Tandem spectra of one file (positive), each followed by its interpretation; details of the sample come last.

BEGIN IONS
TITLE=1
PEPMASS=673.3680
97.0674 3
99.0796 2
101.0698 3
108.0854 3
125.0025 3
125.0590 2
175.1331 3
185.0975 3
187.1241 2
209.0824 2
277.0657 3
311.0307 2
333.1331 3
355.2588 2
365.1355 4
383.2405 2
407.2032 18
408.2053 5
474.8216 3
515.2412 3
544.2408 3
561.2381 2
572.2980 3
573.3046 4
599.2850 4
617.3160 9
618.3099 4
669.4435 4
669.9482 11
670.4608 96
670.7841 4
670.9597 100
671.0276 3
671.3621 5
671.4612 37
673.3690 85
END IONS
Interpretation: Best ion formula, uncertain: C39H54NaO8+. Another ion of the same compound would help confirm this. Much of the strong signal is not assigned to this ion. Elutes at 7.9 min.

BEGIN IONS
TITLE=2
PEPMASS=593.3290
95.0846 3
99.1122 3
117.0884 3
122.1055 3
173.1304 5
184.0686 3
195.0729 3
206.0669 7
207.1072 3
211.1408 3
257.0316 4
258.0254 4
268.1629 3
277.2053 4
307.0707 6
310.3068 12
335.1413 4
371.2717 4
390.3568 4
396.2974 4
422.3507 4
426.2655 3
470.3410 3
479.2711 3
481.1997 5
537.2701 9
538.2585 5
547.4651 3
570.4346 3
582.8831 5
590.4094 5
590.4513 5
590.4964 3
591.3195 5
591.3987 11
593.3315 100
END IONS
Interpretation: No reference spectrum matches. Formula: undetermined. Fragments with one fitting formula: 173.1304 C13H17+, 95.0846 C7H11+. Elutes at 7.9 min.

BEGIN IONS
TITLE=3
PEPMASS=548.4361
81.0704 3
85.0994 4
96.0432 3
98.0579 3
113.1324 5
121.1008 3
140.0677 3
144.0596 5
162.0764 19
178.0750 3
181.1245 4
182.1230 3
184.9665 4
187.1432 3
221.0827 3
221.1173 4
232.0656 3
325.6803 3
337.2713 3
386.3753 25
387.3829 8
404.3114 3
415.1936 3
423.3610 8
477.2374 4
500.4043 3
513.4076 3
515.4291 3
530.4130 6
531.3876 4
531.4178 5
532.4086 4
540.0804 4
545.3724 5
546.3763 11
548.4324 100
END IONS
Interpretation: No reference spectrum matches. Formula: undetermined. Fragments with one fitting formula: 121.1008 C9H13+, 113.1324 C8H17+. Elutes at 7.9 min.

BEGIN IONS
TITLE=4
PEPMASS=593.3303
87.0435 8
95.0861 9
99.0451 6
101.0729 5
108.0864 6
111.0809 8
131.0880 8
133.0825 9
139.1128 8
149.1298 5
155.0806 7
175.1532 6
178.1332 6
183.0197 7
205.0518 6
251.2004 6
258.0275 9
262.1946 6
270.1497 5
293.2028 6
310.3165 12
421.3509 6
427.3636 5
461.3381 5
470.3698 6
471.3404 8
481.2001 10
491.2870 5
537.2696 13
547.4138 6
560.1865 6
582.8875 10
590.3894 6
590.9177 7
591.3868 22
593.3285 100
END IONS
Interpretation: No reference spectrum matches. Formula: undetermined. Fragments with one fitting formula: 155.0806 C7H11N2O2+, 87.0435 C4H7O2+. Elutes at 7.9 min.

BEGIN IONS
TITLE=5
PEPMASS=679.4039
117.0903 17 C6H13O2+
131.0775 3
155.0887 4
175.1312 12 C9H19O3+
176.1333 5
200.9901 4
221.1331 3
265.2144 3 C17H29O2+
305.2823 7 C21H37O+
337.1054 17 C20H17O5+
337.2439 3
338.1057 4
365.1346 42 C22H21O5+
366.1425 9 C22H22O5+•
384.2154 5
410.2542 4
416.7320 3
427.2067 3
463.3062 3
471.2959 5
507.3933 3
509.3995 3
573.3846 3
620.2230 3
623.3236 5
623.3535 5
626.1175 3
627.4450 3
631.4067 4
633.4113 3
676.3806 3
676.4391 6
676.4852 4
677.4170 15
677.4598 16
679.4016 100 C37H59O11+ (precursor)
END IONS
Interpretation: Best ion formula, uncertain: C37H59O11+. A better scan would help confirm this. Confidence 0.78. Elutes at 8.0 min.

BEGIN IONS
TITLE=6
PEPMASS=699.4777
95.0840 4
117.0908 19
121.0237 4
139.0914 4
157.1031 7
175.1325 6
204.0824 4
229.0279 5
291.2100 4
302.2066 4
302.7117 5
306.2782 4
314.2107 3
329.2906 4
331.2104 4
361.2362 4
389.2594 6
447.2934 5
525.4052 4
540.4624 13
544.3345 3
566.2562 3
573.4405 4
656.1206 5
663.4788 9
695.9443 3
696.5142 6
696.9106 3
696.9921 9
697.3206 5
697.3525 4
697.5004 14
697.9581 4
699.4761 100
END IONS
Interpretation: Best ion formula, uncertain: C40H68NaO8+. Another ion of the same compound would help confirm this. Elutes at 8.0 min.

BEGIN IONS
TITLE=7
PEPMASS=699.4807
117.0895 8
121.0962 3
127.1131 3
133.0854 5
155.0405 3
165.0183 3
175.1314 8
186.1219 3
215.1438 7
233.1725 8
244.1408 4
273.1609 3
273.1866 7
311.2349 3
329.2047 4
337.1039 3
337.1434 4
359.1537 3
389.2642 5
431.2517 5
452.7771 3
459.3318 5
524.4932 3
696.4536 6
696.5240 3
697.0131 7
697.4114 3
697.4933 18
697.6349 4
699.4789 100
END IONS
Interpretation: Best ion formula, uncertain: C40H68NaO8+. Another ion of the same compound would help confirm this. Elutes at 8.0 min.

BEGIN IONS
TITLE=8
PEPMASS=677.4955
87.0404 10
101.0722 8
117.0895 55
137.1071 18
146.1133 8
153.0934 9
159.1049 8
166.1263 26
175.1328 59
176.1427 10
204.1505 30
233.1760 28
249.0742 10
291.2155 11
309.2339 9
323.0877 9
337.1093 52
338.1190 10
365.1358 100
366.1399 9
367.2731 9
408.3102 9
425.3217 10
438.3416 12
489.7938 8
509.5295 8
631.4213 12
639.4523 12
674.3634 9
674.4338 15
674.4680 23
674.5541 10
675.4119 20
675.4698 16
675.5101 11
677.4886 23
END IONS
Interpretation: Best ion formula, uncertain: C40H69O8+. A better scan would help confirm this. Elutes at 8.0 min.

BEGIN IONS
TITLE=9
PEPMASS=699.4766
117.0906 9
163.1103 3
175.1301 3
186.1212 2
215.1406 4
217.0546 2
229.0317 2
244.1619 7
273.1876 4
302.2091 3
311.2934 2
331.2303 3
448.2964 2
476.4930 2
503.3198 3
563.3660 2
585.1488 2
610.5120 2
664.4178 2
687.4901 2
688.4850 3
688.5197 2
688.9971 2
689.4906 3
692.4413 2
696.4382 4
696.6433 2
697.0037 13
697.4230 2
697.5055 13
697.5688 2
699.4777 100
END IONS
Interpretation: Best ion formula, uncertain: C40H68NaO8+. Another ion of the same compound would help confirm this. Elutes at 8.0 min.

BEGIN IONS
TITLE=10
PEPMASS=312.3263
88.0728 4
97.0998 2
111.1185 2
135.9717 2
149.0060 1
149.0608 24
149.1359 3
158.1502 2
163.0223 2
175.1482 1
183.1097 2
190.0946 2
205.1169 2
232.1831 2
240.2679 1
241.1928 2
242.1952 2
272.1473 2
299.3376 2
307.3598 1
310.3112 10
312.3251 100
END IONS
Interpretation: Composition C20H42NO+; not identified further. A better scan would help confirm this. Elutes at 8.0 min.

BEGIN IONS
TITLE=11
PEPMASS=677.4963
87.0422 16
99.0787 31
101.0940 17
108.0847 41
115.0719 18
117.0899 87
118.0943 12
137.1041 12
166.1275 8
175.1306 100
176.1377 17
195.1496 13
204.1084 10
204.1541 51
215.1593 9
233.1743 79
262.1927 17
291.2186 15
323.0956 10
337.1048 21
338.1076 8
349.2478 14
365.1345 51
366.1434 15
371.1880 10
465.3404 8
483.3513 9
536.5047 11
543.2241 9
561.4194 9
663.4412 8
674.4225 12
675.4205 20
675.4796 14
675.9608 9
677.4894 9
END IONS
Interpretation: Best ion formula, uncertain: C40H69O8+. A better scan would help confirm this. Elutes at 8.0 min.

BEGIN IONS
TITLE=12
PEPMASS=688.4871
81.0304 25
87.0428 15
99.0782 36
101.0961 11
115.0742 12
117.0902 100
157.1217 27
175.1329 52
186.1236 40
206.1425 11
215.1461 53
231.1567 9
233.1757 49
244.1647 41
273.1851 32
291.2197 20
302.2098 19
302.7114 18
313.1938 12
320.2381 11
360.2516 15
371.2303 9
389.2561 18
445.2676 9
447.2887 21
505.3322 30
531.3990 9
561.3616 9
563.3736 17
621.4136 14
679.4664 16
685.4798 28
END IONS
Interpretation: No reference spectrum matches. Formula: undetermined. Fragments with one fitting formula: 157.1217 C9H17O2+, 117.0902 C6H13O2+, 101.0961 C6H13O+, 87.0428 C4H7O2+. Elutes at 8.0 min.

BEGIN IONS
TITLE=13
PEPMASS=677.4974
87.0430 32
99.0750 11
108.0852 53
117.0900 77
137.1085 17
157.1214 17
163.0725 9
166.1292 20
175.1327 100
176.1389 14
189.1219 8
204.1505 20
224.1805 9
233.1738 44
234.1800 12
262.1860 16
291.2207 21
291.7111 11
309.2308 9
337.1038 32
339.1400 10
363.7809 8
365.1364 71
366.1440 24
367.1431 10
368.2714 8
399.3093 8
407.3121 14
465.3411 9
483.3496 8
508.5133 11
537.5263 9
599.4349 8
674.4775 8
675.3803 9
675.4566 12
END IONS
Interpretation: Best ion formula, uncertain: C40H69O8+. A better scan would help confirm this. Elutes at 8.0 min.

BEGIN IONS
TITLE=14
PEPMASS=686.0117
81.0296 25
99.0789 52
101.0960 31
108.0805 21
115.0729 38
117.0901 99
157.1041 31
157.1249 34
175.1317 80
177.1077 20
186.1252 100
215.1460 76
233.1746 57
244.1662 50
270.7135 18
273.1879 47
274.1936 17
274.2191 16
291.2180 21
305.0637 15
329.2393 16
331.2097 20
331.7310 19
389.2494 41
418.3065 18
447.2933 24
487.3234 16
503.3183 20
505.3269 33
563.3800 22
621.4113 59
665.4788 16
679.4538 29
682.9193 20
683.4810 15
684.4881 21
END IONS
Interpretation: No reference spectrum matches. Formula: undetermined. Fragments with one fitting formula: 117.0901 C6H13O2+, 108.0805 C7H10N+, 101.0960 C6H13O+. Elutes at 8.1 min.

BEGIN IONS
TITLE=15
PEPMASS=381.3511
81.0682 9
83.0835 2
85.1002 2 C6H13+
93.0671 2
95.0851 3 C7H11+
105.0699 3 C8H9+
107.0855 2 C8H11+
109.1014 3
111.1167 3 C8H15+
117.0704 3
123.1159 2 C9H15+
125.1304 2
131.0865 3
133.1001 11 C10H13+
135.1166 2 C10H15+
137.1335 4
143.0852 2 C11H11+
145.1006 17 C11H13+
147.1162 7 C11H15+
157.0987 2
159.1162 17 C12H15+
161.1317 3 C12H17+
173.1314 4 C13H17+
185.1328 3
199.1494 2
201.1622 2 C15H21+ (C13H24 lost)
213.1640 2
215.1779 2 C16H23+ (C12H22 lost)
227.1791 2
233.2262 2
241.1952 3
255.2085 3 C19H27+ (C9H18 lost)
261.2564 4 C19H33+ (C9H12 lost)
283.2456 2
287.2744 2
381.3511 100 C28H45+ (precursor)
END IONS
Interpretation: C28H45+; most likely C28H48O2 as [M+H-2H2O]+. No structure assigned. Likely class: Steroids and steroid derivatives. Confidence 0.80. Elutes at 8.1 min.
Ranked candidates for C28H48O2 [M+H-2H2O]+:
- CC(C)C(C)CCC(C)C1CCC2C3C(O)C=C4CC(O)CCC4(C)C3CCC12C 0.10
- other 0.90

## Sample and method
Species: Homo sapiens
Acquired on: maXis
Study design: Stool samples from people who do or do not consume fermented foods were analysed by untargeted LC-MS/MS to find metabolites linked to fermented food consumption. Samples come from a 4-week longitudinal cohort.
Material: feces
Study: Danone fermentation study
